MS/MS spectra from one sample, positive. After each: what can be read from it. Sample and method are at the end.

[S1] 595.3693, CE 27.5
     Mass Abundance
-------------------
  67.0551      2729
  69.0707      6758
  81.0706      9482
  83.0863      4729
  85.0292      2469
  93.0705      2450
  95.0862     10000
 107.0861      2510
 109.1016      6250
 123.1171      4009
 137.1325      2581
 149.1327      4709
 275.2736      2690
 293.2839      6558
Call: Peaks explained: 293.2839 C20H37O+, 109.1016 C8H13+, 95.0862 C7H11+, 83.0863 C6H11+, 81.0706 C6H9+, 69.0707 C5H9+. Tentative composition C29H55O12+.

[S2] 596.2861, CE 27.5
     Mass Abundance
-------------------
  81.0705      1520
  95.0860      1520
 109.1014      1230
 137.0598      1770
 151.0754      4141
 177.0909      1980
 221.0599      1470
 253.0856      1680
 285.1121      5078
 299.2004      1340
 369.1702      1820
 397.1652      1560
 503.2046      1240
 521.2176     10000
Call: Tentative formulas, best first: C33H42NO9+, score 0.67. Assuming C33H42NO9+: assigned ions: 521.2176 C30H33O8+, 369.1702 C22H25O5+, 285.1121 C17H17O4+, 177.0909 C11H13O2+, 151.0754 C9H11O2+, 137.0598 C8H9O2+.

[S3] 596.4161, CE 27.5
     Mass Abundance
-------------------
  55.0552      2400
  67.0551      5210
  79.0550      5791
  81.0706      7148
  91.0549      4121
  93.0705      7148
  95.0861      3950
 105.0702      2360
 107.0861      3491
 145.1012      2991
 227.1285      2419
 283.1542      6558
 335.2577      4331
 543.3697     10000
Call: Tentative composition C33H58NO8+.

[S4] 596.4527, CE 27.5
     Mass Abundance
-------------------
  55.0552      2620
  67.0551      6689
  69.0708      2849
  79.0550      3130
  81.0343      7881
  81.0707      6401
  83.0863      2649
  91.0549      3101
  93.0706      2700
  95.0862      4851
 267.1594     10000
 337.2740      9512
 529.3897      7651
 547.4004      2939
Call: Fragments: 337.2740 C21H37O3+, 267.1594 C15H23O4+, 81.0343 C5H5O+. Tentative composition C34H62NO7+.

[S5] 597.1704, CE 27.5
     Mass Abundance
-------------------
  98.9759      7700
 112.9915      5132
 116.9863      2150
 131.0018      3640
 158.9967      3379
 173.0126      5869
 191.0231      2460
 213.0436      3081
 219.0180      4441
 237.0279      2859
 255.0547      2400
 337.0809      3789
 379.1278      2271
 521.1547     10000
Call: Unknown.

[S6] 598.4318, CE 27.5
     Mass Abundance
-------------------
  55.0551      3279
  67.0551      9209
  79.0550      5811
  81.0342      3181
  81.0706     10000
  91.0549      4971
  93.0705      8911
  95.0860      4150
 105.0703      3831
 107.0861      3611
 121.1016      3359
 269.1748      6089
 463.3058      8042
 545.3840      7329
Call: Fragments: 545.3840 C33H53O6+, 269.1748 C15H25O4+, 93.0705 C7H9+, 81.0706 C6H9+, 79.0550 C6H7+, 67.0551 C5H7+. C33H60NO8+; most likely C33H56O8 as [M+NH4]+. No structure assigned.

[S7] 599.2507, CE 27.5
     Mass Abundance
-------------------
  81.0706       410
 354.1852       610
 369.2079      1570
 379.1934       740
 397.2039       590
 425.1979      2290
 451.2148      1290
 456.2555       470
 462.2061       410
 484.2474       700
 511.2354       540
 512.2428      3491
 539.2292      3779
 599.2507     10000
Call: Tentative formulas, best first: C33H35N4O7+, score 0.34. Neutral losses: C2H4O2 to 539.2292.

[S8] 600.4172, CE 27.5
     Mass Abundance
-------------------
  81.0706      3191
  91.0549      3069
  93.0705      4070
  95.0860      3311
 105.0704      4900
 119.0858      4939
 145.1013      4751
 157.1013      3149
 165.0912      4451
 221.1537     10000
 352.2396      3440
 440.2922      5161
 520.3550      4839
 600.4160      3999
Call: Tentative formulas, best first: C36H59NO4P+, score 0.12. Low-mass fragments fit 157.1013 C12H13+, 145.1013 C11H13+, 119.0858 C9H11+, 105.0704 C8H9+, 95.0860 C7H11+, 93.0705 C7H9+, 91.0549 C7H7+, 81.0706 C6H9+. Possible markers: 91.0549 (benzyl or tropylium).

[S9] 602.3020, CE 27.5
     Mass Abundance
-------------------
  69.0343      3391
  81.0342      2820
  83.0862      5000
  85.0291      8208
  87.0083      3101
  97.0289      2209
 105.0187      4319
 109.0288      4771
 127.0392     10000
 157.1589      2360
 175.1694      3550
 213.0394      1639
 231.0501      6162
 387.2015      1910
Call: Low-mass fragments fit 157.1589 C10H21O+, 127.0392 C6H7O3+, 109.0288 C6H5O2+, 105.0187 C3H5O4+, 87.0083 C3H3O3+, 85.0291 C4H5O2+, 83.0862 C6H11+, 81.0342 C5H5O+.

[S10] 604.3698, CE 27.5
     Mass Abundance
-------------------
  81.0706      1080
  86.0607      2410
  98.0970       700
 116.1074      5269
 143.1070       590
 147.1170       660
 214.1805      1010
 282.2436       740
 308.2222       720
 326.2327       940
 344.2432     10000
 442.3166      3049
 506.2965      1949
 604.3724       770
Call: Main product ions: 506.2965 C24H44NO10+, 442.3166 C24H44NO6+, 344.2432 C18H34NO5+, 116.1074 C6H14NO+, 86.0607 C4H8NO+, 81.0706 C6H9+. Tentative composition C30H54NO11+.

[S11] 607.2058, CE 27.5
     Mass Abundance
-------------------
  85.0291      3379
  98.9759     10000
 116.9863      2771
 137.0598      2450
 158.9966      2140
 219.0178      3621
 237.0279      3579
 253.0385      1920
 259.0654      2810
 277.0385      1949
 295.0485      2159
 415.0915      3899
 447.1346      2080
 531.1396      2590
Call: Main product ions: 415.0915 C14H23O12S+, 295.0485 C10H15O8S+, 219.0178 C4H11O8S+, 158.9966 C2H7O6S+, 137.0598 C8H9O2+, 85.0291 C4H5O2+. Tentative composition C26H39O14S+.

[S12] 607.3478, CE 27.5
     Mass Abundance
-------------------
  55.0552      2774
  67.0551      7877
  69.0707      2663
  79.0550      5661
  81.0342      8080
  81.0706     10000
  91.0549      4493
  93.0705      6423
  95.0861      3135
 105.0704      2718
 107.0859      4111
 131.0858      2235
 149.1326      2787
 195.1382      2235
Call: Main product ions: 93.0705 C7H9+, 91.0549 C7H7+, 81.0706 C6H9+, 81.0342 C5H5O+, 79.0550 C6H7+, 67.0551 C5H7+. Tentative composition C33H51O10+.

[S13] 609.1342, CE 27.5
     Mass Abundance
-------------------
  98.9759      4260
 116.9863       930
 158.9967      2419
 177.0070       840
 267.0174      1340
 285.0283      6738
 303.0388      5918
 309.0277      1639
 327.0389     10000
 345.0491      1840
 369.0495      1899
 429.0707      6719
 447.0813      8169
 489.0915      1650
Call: Neutral losses: C6H10O5 to 447.0813, C6H12O6 to 429.0707, C12H20O10 to 285.0283.

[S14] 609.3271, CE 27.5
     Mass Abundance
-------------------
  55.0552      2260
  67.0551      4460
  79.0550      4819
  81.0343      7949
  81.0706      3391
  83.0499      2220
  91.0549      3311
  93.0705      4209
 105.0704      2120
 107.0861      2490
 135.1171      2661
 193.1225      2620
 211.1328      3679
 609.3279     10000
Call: Fragments: 81.0343 C5H5O+, 79.0550 C6H7+, 67.0551 C5H7+. Tentative composition C32H49O11+.

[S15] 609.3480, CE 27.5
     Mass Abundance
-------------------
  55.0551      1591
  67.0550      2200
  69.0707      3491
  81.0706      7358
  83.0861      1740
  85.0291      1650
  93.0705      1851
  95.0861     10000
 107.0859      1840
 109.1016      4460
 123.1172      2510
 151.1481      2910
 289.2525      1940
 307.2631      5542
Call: Fragment formulas: 307.2631 C20H35O2+, 109.1016 C8H13+, 95.0861 C7H11+, 81.0706 C6H9+. C29H53O13+; most likely C29H52O13 as [M+H]+. No structure assigned.

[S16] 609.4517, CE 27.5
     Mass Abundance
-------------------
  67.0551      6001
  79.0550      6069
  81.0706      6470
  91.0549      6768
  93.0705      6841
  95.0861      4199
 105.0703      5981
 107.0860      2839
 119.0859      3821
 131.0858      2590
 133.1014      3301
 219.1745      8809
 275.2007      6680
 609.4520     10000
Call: Peaks explained: 275.2007 C18H27O2+, 219.1745 C15H23O+, 93.0705 C7H9+, 91.0549 C7H7+, 81.0706 C6H9+, 79.0550 C6H7+. Tentative composition C39H61O5+.

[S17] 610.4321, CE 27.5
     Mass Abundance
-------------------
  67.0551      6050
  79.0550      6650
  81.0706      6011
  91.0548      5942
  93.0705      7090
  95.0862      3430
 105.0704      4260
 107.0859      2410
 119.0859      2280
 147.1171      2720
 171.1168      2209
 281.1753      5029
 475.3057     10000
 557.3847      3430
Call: Peaks explained: 93.0705 C7H9+, 79.0550 C6H7+, 67.0551 C5H7+. C34H60NO8+; most likely C34H56O8 as [M+NH4]+. No structure assigned.

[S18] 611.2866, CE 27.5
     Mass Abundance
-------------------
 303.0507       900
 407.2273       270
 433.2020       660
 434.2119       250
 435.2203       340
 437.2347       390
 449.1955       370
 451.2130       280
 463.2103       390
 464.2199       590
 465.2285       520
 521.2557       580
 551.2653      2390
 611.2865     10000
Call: Main product ions: 551.2653 C33H35N4O4+, 521.2557 C32H33N4O3+, 464.2199 C26H30N3O5+, 434.2119 C30H28NO2+. C35H39N4O6+; most likely C35H38N4O6 as [M+H]+. No structure assigned. Class: Tetrapyrroles and derivatives.

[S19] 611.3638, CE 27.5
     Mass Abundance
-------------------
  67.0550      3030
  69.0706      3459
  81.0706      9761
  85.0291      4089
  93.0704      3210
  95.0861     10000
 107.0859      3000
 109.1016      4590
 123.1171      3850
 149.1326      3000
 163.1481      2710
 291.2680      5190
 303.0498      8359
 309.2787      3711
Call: Fragment formulas: 291.2680 C20H35O+, 123.1171 C9H15+, 109.1016 C8H13+, 95.0861 C7H11+, 85.0291 C4H5O2+, 81.0706 C6H9+. Tentative composition C29H55O13+.

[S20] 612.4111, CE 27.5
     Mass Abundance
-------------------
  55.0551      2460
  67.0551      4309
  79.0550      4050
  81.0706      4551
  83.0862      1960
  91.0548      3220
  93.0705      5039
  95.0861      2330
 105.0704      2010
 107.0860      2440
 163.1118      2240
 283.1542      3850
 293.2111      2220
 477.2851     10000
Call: Assigned ions: 283.1542 C15H23O5+, 93.0705 C7H9+, 91.0548 C7H7+, 81.0706 C6H9+, 79.0550 C6H7+, 67.0551 C5H7+. C33H58NO9+; most likely C33H54O9 as [M+NH4]+. No structure assigned.

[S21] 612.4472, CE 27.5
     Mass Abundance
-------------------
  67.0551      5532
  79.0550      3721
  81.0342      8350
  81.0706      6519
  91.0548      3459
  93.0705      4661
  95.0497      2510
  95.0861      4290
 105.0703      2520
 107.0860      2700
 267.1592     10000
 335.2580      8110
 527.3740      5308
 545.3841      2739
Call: Assigned ions: 335.2580 C21H35O3+, 267.1592 C15H23O4+, 81.0342 C5H5O+. C34H62NO8+; most likely C34H58O8 as [M+NH4]+. No structure assigned.

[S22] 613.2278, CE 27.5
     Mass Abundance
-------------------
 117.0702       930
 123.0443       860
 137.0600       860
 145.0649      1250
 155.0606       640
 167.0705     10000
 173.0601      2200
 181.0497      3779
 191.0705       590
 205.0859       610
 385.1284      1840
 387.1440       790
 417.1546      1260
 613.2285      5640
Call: Fragments: 385.1284 C21H21O7+, 181.0497 C9H9O4+, 173.0601 C11H9O2+, 167.0705 C9H11O3+. Tentative composition C32H37O12+. Class: Furanoid lignans.

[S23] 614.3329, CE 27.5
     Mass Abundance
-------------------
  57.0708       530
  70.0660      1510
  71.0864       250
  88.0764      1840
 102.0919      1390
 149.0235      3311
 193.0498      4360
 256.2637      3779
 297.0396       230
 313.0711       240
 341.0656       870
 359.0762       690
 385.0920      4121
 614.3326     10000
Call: Tentative formulas, best first: C34H48NO9+, score 0.89. Low-mass fragments fit 102.0919 C5H12NO+, 88.0764 C4H10NO+.

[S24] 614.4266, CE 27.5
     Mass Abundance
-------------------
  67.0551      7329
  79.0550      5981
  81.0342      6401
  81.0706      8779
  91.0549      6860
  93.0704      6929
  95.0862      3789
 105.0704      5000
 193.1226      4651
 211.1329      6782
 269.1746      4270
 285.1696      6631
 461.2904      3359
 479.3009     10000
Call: Fragment formulas: 93.0704 C7H9+, 91.0549 C7H7+, 81.0706 C6H9+, 67.0551 C5H7+. C33H60NO9+; most likely C33H56O9 as [M+NH4]+. No structure assigned.

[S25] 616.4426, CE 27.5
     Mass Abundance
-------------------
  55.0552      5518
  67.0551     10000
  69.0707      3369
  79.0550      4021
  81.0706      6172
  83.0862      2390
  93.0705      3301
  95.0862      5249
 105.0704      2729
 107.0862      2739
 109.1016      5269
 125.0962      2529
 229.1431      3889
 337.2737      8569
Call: Fragments: 337.2737 C21H37O3+, 109.1016 C8H13+, 95.0862 C7H11+, 81.0706 C6H9+, 67.0551 C5H7+, 55.0552 C4H7+. C33H62NO9+; most likely C33H58O9 as [M+NH4]+. No structure assigned.

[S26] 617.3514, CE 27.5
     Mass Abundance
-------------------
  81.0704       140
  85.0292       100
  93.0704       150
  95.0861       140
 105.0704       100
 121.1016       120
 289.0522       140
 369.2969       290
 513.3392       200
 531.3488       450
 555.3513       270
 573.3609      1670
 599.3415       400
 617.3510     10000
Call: Peaks explained: 599.3415 C29H52NaO11+, 573.3609 C28H54NaO10+, 555.3513 C28H52NaO9+, 95.0861 C7H11+, 93.0704 C7H9+, 81.0704 C6H9+. C29H54NaO12+; most likely C29H54O12 as [M+Na]+. No structure assigned.

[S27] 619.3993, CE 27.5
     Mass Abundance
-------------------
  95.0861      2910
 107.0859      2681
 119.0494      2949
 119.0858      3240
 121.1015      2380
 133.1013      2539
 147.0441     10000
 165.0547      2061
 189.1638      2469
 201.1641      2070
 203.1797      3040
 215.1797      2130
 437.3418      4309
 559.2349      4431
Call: Fragment formulas: 437.3418 C30H45O2+, 203.1797 C15H23+, 147.0441 C9H7O2+, 119.0858 C9H11+. Tentatively 3-O-cis-Coumaroylmaslinic acid, CC1(C)CCC2(C(=O)O)CCC3(C)C(=CCC4C5(C)CC(O)C(OC(=O)C=Cc6ccc(O)cc6)C(C)(C)C5CCC43C)C2C1 or a related isomer (C39H54O6, [M+H]+). Class: Prenol lipids.
Structure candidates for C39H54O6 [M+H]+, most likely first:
3-O-cis-Coumaroylmaslinic acid, CC1(C)CCC2(C(=O)O)CCC3(C)C(=CCC4C5(C)CC(O)C(OC(=O)C=Cc6ccc(O)cc6)C(C)(C)C5CCC43C)C2C1 (0.17)
CC1CCC2(C(=O)O)CCC3(C)C(=CCC4C5(C)CC(O)C(OC(=O)C=Cc6ccc(O)cc6)C(C)(C)C5CCC43C)C2C1C (0.09)
not listed (0.74)

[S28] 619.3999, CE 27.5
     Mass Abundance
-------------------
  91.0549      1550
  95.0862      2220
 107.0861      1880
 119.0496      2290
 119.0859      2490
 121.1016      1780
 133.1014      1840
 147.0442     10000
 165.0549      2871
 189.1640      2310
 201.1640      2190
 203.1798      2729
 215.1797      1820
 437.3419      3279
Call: Fragments: 437.3419 C30H45O2+, 147.0442 C9H7O2+. Tentatively 3-O-cis-Coumaroylmaslinic acid, CC1(C)CCC2(C(=O)O)CCC3(C)C(=CCC4C5(C)CC(O)C(OC(=O)C=Cc6ccc(O)cc6)C(C)(C)C5CCC43C)C2C1 or a related isomer (C39H54O6, [M+H]+). Class: Prenol lipids.
Structure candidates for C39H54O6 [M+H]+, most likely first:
3-O-cis-Coumaroylmaslinic acid, CC1(C)CCC2(C(=O)O)CCC3(C)C(=CCC4C5(C)CC(O)C(OC(=O)C=Cc6ccc(O)cc6)C(C)(C)C5CCC43C)C2C1 (0.12)
CC1CCC2(C(=O)O)CCC3(C)C(=CCC4C5(C)CC(O)C(OC(=O)C=Cc6ccc(O)cc6)C(C)(C)C5CCC43C)C2C1C (0.07)
coumaroylhederagenin, CC1(C)CCC2(C(=O)O)CCC3(C)C(=CCC4C5(C)CCC(O)C(C)(COC(=O)C=Cc6ccc(O)cc6)C5CCC43C)C2C1 (0.03)
not listed (0.78)

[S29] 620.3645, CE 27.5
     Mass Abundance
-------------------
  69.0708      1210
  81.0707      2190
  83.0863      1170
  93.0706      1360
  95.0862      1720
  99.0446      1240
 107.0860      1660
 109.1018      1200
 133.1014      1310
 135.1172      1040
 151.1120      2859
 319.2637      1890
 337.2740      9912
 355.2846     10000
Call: Fragment formulas: 355.2846 C21H39O4+, 337.2740 C21H37O3+, 151.1120 C10H15O+. Tentative composition C30H54NO12+.

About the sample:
Study organism: Forsythia viridissima
Acquired on: Q Exactive
Title: Reference metabolome of Forsythia viridissima, several tissues, redundant spectra removed
